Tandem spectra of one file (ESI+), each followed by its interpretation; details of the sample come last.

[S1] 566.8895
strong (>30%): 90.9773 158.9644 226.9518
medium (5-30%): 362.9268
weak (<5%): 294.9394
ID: Reads as inorganic or metal-containing ion. Retention 12.1 min.

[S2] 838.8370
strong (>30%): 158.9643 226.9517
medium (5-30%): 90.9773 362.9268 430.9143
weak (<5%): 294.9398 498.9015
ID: Reads as salt cluster ion (C12H8O20F6Na11+). This scan alone may not settle the call. Retention 12.1 min.

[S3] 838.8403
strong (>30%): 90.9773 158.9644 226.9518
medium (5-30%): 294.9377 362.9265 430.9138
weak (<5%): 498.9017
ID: Reads as salt cluster ion (C12H8O20F6Na11+). This scan alone may not settle the call. Retention 12.1 min.

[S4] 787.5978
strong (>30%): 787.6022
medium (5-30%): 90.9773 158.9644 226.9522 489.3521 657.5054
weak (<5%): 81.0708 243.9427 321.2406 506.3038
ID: Not annotated. Retention 12.1 min.

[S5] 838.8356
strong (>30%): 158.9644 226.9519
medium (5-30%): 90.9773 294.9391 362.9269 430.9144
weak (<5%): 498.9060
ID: Reads as salt cluster ion (C9H8O17F12P2Na7+). This scan alone may not settle the call. Retention 12.1 min.

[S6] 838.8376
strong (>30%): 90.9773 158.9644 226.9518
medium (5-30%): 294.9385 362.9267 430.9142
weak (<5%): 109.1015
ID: Reads as salt cluster ion (C12H8O20F6Na11+). This scan alone may not settle the call. Retention 12.2 min.

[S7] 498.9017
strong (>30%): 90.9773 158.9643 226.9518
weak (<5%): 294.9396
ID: Reads as salt cluster ion (C7H3O10F6Na6+). Retention 12.2 min.

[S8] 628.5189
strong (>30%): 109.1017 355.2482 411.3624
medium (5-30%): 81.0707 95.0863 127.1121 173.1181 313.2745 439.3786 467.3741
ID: Small ions: 173.1181 C9H17O3+, 127.1121 C8H15O+, 109.1017 C8H13+, 95.0863 C7H11+. Retention 12.2 min.

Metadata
Organism: Mus musculus
Instrument: Q Exactive
Extract: methanol-water (4:1)
Health: healthy
Material: feces
Method: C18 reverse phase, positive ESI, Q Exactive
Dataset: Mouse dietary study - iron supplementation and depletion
Tags: Dietary study, iron, metals
